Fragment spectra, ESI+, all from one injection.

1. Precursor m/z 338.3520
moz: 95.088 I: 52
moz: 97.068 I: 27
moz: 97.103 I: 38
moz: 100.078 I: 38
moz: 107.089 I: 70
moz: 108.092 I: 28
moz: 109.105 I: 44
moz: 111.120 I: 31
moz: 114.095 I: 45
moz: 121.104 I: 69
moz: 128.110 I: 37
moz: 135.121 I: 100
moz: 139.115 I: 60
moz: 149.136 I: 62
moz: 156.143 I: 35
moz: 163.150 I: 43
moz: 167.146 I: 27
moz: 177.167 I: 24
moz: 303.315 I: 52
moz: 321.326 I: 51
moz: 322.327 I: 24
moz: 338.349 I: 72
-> Precursor loses NH3 to 321.326, H2O + NH3 to 303.315. Formula: undetermined. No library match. tR 902 s.

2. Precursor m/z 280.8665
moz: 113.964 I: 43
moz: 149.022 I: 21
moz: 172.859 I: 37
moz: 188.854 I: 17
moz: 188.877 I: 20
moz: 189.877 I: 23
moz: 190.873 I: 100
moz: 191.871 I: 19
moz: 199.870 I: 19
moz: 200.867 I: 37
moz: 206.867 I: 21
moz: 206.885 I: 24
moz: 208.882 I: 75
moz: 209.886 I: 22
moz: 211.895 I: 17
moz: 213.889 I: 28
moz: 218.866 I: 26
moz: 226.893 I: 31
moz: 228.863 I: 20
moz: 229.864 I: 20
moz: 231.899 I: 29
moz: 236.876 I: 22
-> Precursor loses CO2 to 236.876, C2H2O3 to 206.867. Formula: undetermined. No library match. tR 1174 s.

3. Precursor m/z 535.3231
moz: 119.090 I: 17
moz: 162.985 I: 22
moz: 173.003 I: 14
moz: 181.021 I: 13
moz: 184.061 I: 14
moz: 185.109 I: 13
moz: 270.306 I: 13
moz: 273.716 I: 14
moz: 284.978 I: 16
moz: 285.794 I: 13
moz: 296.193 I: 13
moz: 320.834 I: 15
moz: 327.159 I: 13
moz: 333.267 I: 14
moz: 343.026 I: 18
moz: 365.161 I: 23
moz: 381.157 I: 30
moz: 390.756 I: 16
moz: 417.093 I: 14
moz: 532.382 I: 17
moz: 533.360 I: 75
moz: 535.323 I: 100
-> Formula: undetermined. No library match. tR 1117 s.

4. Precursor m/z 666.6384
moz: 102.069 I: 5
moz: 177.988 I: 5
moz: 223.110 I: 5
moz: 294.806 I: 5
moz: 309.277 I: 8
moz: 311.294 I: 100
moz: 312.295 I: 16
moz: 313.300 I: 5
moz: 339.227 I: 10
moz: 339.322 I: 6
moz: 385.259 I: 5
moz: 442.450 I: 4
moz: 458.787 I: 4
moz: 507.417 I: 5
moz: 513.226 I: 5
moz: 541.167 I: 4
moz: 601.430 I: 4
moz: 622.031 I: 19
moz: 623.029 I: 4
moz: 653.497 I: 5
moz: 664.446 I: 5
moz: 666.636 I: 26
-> Fragments: 339.322 C22H43O2+, 311.294 C20H39O2+, 309.277 C20H37O2+. Tentative composition C42H84NO4+. (p = 0.80). tR 1150 s.

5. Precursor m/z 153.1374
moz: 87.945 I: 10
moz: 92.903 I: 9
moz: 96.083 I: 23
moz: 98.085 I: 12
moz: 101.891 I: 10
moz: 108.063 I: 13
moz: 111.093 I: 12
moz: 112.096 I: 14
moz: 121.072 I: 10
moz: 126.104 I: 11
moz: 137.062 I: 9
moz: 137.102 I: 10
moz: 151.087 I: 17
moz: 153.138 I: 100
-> Tentative composition C9H17N2+. tR 1133 s.

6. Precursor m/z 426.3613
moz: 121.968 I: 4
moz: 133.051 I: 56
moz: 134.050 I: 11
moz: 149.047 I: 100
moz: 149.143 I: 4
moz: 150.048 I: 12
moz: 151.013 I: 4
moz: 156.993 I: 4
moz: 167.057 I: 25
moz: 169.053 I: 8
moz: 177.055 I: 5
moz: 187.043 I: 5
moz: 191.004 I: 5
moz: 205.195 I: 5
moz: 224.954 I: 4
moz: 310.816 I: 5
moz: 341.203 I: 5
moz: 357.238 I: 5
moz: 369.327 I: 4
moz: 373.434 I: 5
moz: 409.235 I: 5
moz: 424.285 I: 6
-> Reads as siloxane background ion. (p = 0.95). tR 1126 s.

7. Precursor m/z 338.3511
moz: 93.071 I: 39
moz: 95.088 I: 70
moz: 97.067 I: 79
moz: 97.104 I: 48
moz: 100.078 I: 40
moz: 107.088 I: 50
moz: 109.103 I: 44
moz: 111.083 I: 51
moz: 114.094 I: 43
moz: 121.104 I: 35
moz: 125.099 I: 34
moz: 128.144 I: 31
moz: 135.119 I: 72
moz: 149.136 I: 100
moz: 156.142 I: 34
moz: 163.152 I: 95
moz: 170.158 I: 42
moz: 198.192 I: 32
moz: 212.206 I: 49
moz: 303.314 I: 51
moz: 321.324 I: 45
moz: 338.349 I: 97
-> Precursor loses NH3 to 321.324, H2O + NH3 to 303.314. Fragments with one fitting formula: 128.144 C8H18N+, 93.071 C7H9+. Formula: undetermined. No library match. tR 1143 s.

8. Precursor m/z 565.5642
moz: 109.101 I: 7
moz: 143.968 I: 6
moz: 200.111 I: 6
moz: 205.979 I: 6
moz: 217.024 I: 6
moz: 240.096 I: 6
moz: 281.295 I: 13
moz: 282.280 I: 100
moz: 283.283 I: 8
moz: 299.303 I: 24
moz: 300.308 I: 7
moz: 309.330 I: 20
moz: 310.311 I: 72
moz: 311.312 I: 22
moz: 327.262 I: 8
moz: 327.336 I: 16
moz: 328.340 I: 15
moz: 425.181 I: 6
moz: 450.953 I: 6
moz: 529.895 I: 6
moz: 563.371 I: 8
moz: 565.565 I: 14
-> Tentative composition C36H73N2O2+. This scan alone may not settle the call. (p = 0.72). tR 1150 s.
Candidates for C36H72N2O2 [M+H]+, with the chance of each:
- N-[2-(hexadecanoylamino)ethyl]octadecanamide, CCCCCCCCCCCCCCCCCC(=O)NCCNC(=O)CCCCCCCCCCCCCCC: 0.18
- N-[4-(hexadecanoylamino)butyl]hexadecanamide, CCCCCCCCCCCCCCCC(=O)NCCCCNC(=O)CCCCCCCCCCCCCCC: 0.08
- none of these: 0.74

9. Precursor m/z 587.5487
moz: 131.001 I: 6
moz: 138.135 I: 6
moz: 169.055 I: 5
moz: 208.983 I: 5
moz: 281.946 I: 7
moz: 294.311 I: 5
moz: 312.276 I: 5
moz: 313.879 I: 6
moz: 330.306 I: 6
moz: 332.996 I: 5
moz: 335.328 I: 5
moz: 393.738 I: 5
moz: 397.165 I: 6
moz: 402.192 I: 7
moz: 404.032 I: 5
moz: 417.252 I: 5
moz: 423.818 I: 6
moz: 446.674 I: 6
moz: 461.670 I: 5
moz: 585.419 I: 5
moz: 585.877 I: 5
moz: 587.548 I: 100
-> Tentative composition C36H72N2NaO2+. This ion alone may not settle the call. tR 1148 s.

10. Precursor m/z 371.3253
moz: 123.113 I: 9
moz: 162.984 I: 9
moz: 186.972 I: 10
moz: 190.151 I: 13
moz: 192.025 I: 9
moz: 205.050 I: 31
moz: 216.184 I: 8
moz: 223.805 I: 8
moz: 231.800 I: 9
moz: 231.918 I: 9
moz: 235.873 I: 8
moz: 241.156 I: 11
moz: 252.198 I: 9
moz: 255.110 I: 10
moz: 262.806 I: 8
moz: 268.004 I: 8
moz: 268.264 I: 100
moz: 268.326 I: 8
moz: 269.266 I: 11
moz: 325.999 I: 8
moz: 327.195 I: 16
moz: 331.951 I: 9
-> Tentative composition C21H43N2O3+. (p = 0.57). tR 1086 s.

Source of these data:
Acquired on: maXis
Run type: blank
Method: aqueous extract, maXis
Data set: Human dataset
Keywords: Human, Gastrointestinal tract
